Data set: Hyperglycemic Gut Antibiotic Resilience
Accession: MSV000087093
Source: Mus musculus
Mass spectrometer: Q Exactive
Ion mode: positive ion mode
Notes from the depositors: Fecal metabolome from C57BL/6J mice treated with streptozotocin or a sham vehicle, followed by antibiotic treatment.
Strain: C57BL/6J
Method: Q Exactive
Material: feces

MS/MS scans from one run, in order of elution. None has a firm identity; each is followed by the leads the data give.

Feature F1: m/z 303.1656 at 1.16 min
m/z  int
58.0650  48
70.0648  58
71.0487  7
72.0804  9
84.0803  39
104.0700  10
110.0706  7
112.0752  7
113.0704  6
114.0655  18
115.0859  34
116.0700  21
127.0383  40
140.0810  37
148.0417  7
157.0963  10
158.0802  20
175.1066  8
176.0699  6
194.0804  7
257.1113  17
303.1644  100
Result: Low-mass fragments fit 158.0802 C7H12NO3+, 157.0963 C7H13N2O2+, 140.0810 C6H10N3O+, 127.0383 C6H7O3+, 116.0700 C5H10NO2+, 115.0859 C5H11N2O+, 114.0655 C4H8N3O+, 113.0704 C5H9N2O+, 112.0752 C6H10NO+, 110.0706 C5H8N3+, 104.0700 C4H10NO2+, 84.0803 C5H10N+, 72.0804 C4H10N+, 71.0487 C4H7O+, 70.0648 C4H8N+, 58.0650 C3H8N+. No formula scored well. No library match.

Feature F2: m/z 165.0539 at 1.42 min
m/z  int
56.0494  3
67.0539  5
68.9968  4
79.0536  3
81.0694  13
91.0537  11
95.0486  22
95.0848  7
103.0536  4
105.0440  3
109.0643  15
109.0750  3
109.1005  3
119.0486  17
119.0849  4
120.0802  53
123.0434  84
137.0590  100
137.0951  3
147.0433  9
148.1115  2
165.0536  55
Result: Mass differences fit CO to 137.0590, C2H2O to 123.0434, CH2O2 to 119.0486, C2H2O3 to 91.0537. Low-mass fragments fit 123.0434 C7H7O2+, 109.0643 C7H9O+, 95.0486 C6H7O+, 91.0537 C7H7+, 67.0539 C5H7+. No formula scored well. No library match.

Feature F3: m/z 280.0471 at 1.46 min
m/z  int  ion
70.0648  12
84.0803  39
86.0959  9
109.0755  11
116.0700  13
120.0799  16
123.0433  14  C7H7O2+
136.0755  13
137.0589  36  C8H9O2+
149.0222  17  C8H5O3+
154.0855  11  C8H12NO2+
165.0537  100
173.0503  13
174.0540  10
175.1217  9
183.0642  85  C9H11O4+ loss of H3NO3S
193.1323  10
201.0453  40
202.0483  33
219.0556  68
220.0589  69
235.1786  8
Result: Tentative composition C9H14NO7S+. (p = 0.54)

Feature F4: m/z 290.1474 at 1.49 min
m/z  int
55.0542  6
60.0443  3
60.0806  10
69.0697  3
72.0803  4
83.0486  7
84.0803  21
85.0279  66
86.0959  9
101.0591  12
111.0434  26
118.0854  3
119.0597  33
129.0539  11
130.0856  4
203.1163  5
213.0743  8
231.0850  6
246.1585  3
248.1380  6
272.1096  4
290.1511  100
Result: Low-mass fragments fit 130.0856 C6H12NO2+, 129.0539 C6H9O3+, 119.0597 C7H7N2+, 111.0434 C6H7O2+, 101.0591 C5H9O2+, 86.0959 C5H12N+, 85.0279 C4H5O2+, 84.0803 C5H10N+, 83.0486 C5H7O+, 72.0803 C4H10N+, 60.0806 C3H10N+, 60.0443 C2H6NO+, 55.0542 C4H7+. Ranked ion formulas (unconfirmed): C15H20N3O3+ (89% of fragment height). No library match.

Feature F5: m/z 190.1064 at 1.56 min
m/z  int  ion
58.0650  6  C3H8N+
60.0442  6  C2H6NO+
67.0540  9  C5H7+
69.0696  13  C5H9+
70.0648  27  C4H8N+
76.0388  6  C2H6NO2+
84.0803  41  C5H10N+
85.0643  57  C5H9O+
86.0594  7  C4H8NO+
86.0958  10  C5H12N+
100.0750  27  C5H10NO+ loss of C3H6O3
102.0908  45  C5H12NO+ loss of C3H4O3
116.0698  6  C5H10NO2+ loss of C3H6O2
126.1270  34
144.1011  74  C7H14NO2+ loss of CH2O2
144.1374  100
148.0961  15  C6H14NO3+ loss of C2H2O
154.0853  16  C8H12NO2+ loss of 2 H2O
162.0540  10
172.0744  37
172.0956  19  C8H14NO3+ loss of H2O
190.1054  9  precursor
Result: Composition C8H16NO4+; not identified further. (p = 1.00)

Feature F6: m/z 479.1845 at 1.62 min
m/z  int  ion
69.0331  2
70.0647  2
81.0329  4
84.0439  13  C4H6NO+
96.0437  12  C5H6NO+
97.0277  3
98.0595  8  C5H8NO+
109.0278  5  C6H5O2+
126.0542  27  C6H8NO2+
138.0542  100  C7H8NO2+
144.0646  22  C6H10NO3+
168.0645  22  C8H10NO3+
186.0750  23  C8H12NO4+
204.0854  50  C8H14NO5+
276.1063  2
Result: [M+H-H2O]+ of C19H32N2O13; probably (NAG)(NAM)-None, CC(=O)NC1C(OC2C(CO)OC(O)C(NC(C)=O)C2OC(C)C(=O)O)OC(CO)C(O)C1O or a near isomer. (p = 0.82).
Ranked candidates: (NAG)(NAM)-None, CC(=O)NC1C(OC2C(CO)OC(O)C(NC(C)=O)C2OC(C)C(=O)O)OC(CO)C(O)C1O as [M+H-H2O]+ 48%; (NAG)(anNAM)-None, CC(=O)NC1C(OC2C3COC(O3)C(NC(C)=O)C2OC(C)C(=O)O)OC(CO)C(O)C1O as [M+H]+ 7%; beta-MurNAc-(1->4)-GlcpNAc, CC(=O)NC1C(O)OC(CO)C(OC2OC(CO)C(O)C(OC(C)C(=O)O)C2NC(C)=O)C1O as [M+H-H2O]+ 7%; CC(=O)NC1C(OC(=O)C(C)OC2C(O)C(CO)OC(O)C2NC(C)=O)OC(CO)C(O)C1O as [M+H-H2O]+ 3%; something else 35%

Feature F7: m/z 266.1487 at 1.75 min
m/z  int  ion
67.0539  2  C5H7+
69.0695  3  C5H9+
84.0803  31  C5H10N+
85.0642  2  C5H9O+
86.0957  8  C5H12N+
88.0388  3  C3H6NO2+
95.0598  20  C5H7N2+
107.0598  8  C6H7N2+
110.0594  3  C6H8NO+
127.0380  3  C6H7O3+
130.0493  3  C5H8NO3+
130.0856  2  C6H12NO2+
133.0753  2  C8H9N2+
138.0542  2  C7H8NO2+
140.0699  6  C7H10NO2+
161.1064  32  C10H13N2+
163.1226  6  C10H15N2+
178.1325  7  C10H16N3+ loss of C3H4O3
179.1168  31  C10H15N2O+ loss of C3H5NO2
180.1485  2  C10H18N3+ loss of C3H2O3
224.1382  21  C11H18N3O2+ loss of C2H2O
266.1484  100  precursor
Result: Likely formula C13H19N3O3 ([M+H]+, ion C13H20N3O3+). (p = 0.89)

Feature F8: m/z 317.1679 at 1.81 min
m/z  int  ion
70.0648  7  C4H8N+
82.0646  4
84.0803  100  C5H10N+
86.0960  7  C5H12N+
98.0595  4
114.0655  4
126.0905  17  C7H12NO+
138.0905  5  C8H12NO+
146.0800  4
148.1110  5  C10H14N+
153.0174  10  C7H5O4+
154.0964  10
166.1214  10  C10H16NO+
182.1162  4  C10H16NO2+
184.1072  5
194.1166  5  C11H16NO2+
211.1429  32  C11H19N2O2+
229.1533  29  C11H21N2O3+ loss of C3H4O3
271.1635  39  C13H23N2O4+ loss of CH2O2
275.1579  10  C12H23N2O5+ loss of C2H2O
299.1583  12  C14H23N2O5+ loss of H2O
317.1703  13  precursor
Result: Tentative composition C14H25N2O6+. (p = 0.72)

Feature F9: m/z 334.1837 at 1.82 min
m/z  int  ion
60.0807  17  C3H10N+
67.0540  10  C5H7+
70.0647  4  C4H8N+
72.0804  4  C4H10N+
81.0695  13  C6H9+
84.0802  20  C5H10N+
85.0279  96  C4H5O2+
85.0644  4  C5H9O+
86.0959  26  C5H12N+
109.0641  24  C7H9O+
113.0590  7  C6H9O2+
127.0749  4  C7H11O2+
137.0589  38  C8H9O2+
144.1010  5  C7H14NO2+
155.0693  7  C8H11O3+
155.1171  4
163.0856  4
173.0797  7  C8H13O4+
201.1222  20
211.0957  7
257.1006  5  C12H17O6+ loss of C3H11NO
334.1832  100  precursor
Result: A weak lead: CAR 8:1;O3, C15H27NO7, [M+H]+. (p = 0.84)

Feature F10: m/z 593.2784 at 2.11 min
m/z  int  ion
60.0442  2
84.0803  30  C5H10N+
85.0642  3
86.0959  5  C5H12N+
126.0542  18  C6H8NO2+
126.0905  4  C7H12NO+
130.0856  9  C6H12NO2+
255.1323  4  C12H19N2O4+
297.1426  100  C14H21N2O5+
Result: Likely formula C14H20N2O5 ([2M+H]+, ion C28H41N4O10+). This ion alone may not settle the call. (p = 0.89)

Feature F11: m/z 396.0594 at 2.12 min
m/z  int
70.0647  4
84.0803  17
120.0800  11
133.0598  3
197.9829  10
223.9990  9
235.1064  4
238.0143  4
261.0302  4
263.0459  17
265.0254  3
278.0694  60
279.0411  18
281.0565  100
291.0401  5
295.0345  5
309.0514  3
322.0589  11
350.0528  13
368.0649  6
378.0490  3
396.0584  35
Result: Mass differences fit CH2O2 to 350.0528, C2H2O3 to 322.0589. Low-mass fragments fit 120.0800 C8H10N+, 84.0803 C5H10N+. No formula scored well. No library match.

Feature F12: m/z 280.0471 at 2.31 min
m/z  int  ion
84.0803  21
86.0594  9
86.0959  7
109.0755  17
120.0800  40
121.0835  10
123.0434  15  C7H7O2+
132.0647  30
137.0589  41  C8H9O2+
149.0225  12  C8H5O3+
150.0260  6
165.0536  86
173.0503  6
175.1219  15
183.0640  100  C9H11O4+ loss of H3NO3S
192.1477  4
193.1325  17
201.0451  23  C8H11NO3S+•
202.0486  20
219.0556  50
220.0590  43
238.1531  6
Result: Tentative composition C9H14NO7S+. (p = 0.54)

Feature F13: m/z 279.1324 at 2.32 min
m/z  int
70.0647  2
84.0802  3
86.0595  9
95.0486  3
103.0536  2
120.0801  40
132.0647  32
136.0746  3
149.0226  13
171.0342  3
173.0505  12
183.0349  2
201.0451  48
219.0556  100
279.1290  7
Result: Tentative composition C14H19N2O4+.

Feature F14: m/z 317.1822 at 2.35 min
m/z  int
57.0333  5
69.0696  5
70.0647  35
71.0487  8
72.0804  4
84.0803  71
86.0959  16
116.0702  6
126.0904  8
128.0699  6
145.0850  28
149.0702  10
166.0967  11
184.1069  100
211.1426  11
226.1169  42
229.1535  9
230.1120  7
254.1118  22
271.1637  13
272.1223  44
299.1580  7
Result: Low-mass fragments fit 166.0967 C8H12N3O+, 145.0850 C7H13O3+, 128.0699 C6H10NO2+, 126.0904 C7H12NO+, 116.0702 C5H10NO2+, 86.0959 C5H12N+, 84.0803 C5H10N+, 71.0487 C4H7O+, 70.0647 C4H8N+, 69.0696 C5H9+, 57.0333 C3H5O+. No formula scored well. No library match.

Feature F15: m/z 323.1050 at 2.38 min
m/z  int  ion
60.0555  19
69.0444  14  C3H5N2+
70.0648  17  C4H8N+
84.0802  39  C5H10N+
85.0644  6  C5H9O+
86.0959  7  C5H12N+
87.0258  9  C4H7S+
100.0385  5  C4H6NO2+
107.0485  77  C7H7O+
114.0365  15  C5H8NS+
116.0702  7  C5H10NO2+
126.0364  9  C6H8NS+
127.0858  8  C6H11N2O+
128.0521  14  C6H10NS+
130.0856  6  C6H12NO2+
136.0746  5  C8H10NO+
143.0625  7  C6H11N2S+
152.0699  6  C8H10NO2+
160.0417  14  C6H10NO2S+
189.0680  100  C7H13N2O2S+
305.0933  6  C15H17N2O3S+ loss of H2O
323.1031  51  precursor
Result: Likely formula C15H18N2O4S ([M+H]+, ion C15H19N2O4S+). (p = 0.76)

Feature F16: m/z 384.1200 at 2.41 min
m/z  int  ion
69.0443  14  C3H5N2+
70.0648  15  C4H8N+
84.0803  31  C5H10N+
87.0258  19  C4H7S+
107.0485  61  C7H7O+
113.0339  11  C4H5N2O2+
114.0366  50  C5H8NS+
116.0699  11  C5H10NO2+
122.0595  11  C7H8NO+
126.0363  10  C6H8NS+
128.0520  9  C6H10NS+
134.0592  9  C8H8NO+
160.0418  71  C6H10NO2S+
163.0854  9  C9H11N2O+
189.0680  100
202.0851  13  C12H12NO2+
229.0626  10  C9H13N2O3S+
265.1176  8  C13H17N2O4+
305.0932  9  C15H17N2O3S+ loss of CH5NO3
307.1266  26  C15H19N2O5+ loss of CH3NOS
323.1039  97  C15H19N2O4S+ loss of CH3NO2
367.0934  18  C16H19N2O6S+ loss of NH3
Result: Likely formula C16H21N3O6S ([M+H]+, ion C16H22N3O6S+). (p = 0.80).
Ranked candidates for C16H21N3O6S [M+H]+: amoxicilloic acid, CC1(C)SC(C(NC(=O)C(N)c2ccc(O)cc2)C(=O)O)NC1C(=O)O 50%; CC(C)(S)C(N=CC(NC(=O)C(N)c1ccc(O)cc1)C(=O)O)C(=O)O 4%; something else 46%

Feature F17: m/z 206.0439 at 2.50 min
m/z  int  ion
68.0491  3
80.0490  2
95.0598  19
118.0643  6  C8H8N+ loss of C2O4
119.0678  3
132.0437  19  C8H6NO+ loss of C2H2O3
132.0803  2
146.0591  10
147.0627  6
160.0860  2
162.1015  38
178.0488  100  C9H8NO3+ loss of CO
188.0681  12
189.0731  9
206.0435  60  precursor
Result: Likely xanthurenic acid, O=C(O)c1cc(O)c2cccc(O)c2n1 (C10H7NO4, [M+H]+). (p = 0.71).
Ranked candidates for C10H7NO4 [M+H]+: xanthurenic acid, O=C(O)c1cc(O)c2cccc(O)c2n1 71%; something else 29%

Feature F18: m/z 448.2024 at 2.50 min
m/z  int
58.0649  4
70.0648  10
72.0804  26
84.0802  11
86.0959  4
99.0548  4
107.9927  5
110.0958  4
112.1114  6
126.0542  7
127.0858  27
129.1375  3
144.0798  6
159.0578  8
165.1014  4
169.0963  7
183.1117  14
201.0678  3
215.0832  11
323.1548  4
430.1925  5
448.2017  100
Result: Mass differences fit H2O to 430.1925. Low-mass fragments fit 169.0963 C8H13N2O2+, 165.1014 C9H13N2O+, 144.0798 C10H10N+, 129.1375 C7H17N2+, 127.0858 C6H11N2O+, 126.0542 C6H8NO2+, 112.1114 C7H14N+, 110.0958 C7H12N+, 99.0548 C4H7N2O+, 86.0959 C5H12N+, 84.0802 C5H10N+, 72.0804 C4H10N+, 70.0648 C4H8N+, 58.0649 C3H8N+. Ranked ion formulas (unconfirmed): C26H30N3O2S+ (96% of fragment height). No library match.

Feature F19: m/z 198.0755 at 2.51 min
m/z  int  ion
55.0177  5  C3H3O+
67.0539  6  C5H7+
70.0648  44  C4H8N+ pyrrolinium (proline/pyrrolidine immonium)
81.0692  6  C6H9+
84.0803  3  C5H10N+
85.0641  3  C5H9O+
95.0486  2  C6H7O+
95.0850  5  C7H11+
96.0799  3  C6H10N+
110.0704  9
111.0547  10
114.0542  13  C5H8NO2+ (piece *N1CCCC1C(=O)O)
114.0657  15
116.0696  8  C5H10NO2+ (piece *N1CCCC1C(=O)O)
123.0432  2  C7H7O2+ loss of C2H5NO2
124.0752  21  C7H10NO+ loss of C2H2O3
138.0907  3
140.0809  5
152.0695  13  C8H10NO2+ loss of CH2O2
152.0800  3
170.0803  18  C8H12NO3+ loss of CO
198.0747  100  precursor
Result: Likely Succinyl-L-proline, O=C(O)CCC(=O)N1CCCC1C(=O)O (C9H13NO5, [M+H-H2O]+). (p = 0.75).
Ranked candidates for C9H13NO5 [M+H-H2O]+: Succinyl-L-proline, O=C(O)CCC(=O)N1CCCC1C(=O)O 75%; something else 25%

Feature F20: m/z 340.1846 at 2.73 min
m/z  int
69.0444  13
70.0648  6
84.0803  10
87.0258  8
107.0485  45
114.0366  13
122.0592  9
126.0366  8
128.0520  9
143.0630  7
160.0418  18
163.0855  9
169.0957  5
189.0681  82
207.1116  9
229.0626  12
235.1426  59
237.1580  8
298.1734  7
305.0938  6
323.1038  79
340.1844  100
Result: Low-mass fragments fit 122.0592 C7H8NO+, 107.0485 C7H7O+, 84.0803 C5H10N+, 70.0648 C4H8N+, 69.0444 C3H5N2+. No formula scored well. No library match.

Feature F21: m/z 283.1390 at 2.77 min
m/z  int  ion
70.0648  45  C4H8N+
71.0487  6  C4H7O+
74.0232  4
84.0803  6  C5H10N+
88.0750  2
112.0751  5  C6H10NO+
116.0700  15  C5H10NO2+
126.0654  15  C5H8N3O+
138.0652  2
158.0802  6  C7H12NO3+
178.0965  100  C9H12N3O+
205.1075  6  C10H13N4O+ loss of C2H6O3
206.0914  7  C10H12N3O2+ loss of C2H7NO2
223.1179  13  C10H15N4O2+ loss of C2H4O2
241.1293  3
265.1280  22  C12H17N4O3+ loss of H2O
283.1385  67  precursor
Result: Likely formula C12H18N4O4 ([M+H]+, ion C12H19N4O4+). Class: Carboxylic acids and derivatives. (p = 0.83).
Ranked candidates for C12H18N4O4 [M+H]+: CC(=O)NC(CCCNc1nc(C)cc(=O)[nH]1)C(=O)O (in silico) 17%; something else 83%

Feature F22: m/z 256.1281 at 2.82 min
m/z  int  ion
56.0494  3
57.0697  3
67.0539  6  C5H7+
70.0646  4
82.0646  5  C5H8N+
84.0802  100  C5H10N+
85.0642  8  C5H9O+
97.0391  3
105.0329  3
108.0802  2
112.0500  6  C4H6N3O+
126.0542  24  C6H8NO2+
134.0957  3
135.0992  4
139.0856  3
151.0856  83  C8H11N2O+
168.1121  71  C8H14N3O+ loss of C3H4O3
174.0903  3
192.0988  4
210.1246  31
214.1167  8  C9H16N3O3+ loss of C2H2O
238.1178  13  C11H16N3O3+ loss of H2O
Result: Likely formula C11H17N3O4 ([M+H]+, ion C11H18N3O4+). This scan alone may not settle the call. (p = 0.91).
Ranked candidates for C11H17N3O4 [M+H]+: CC(=O)NC(CCCCNC(=O)CC#N)C(=O)O (in silico) 10%; something else 90%
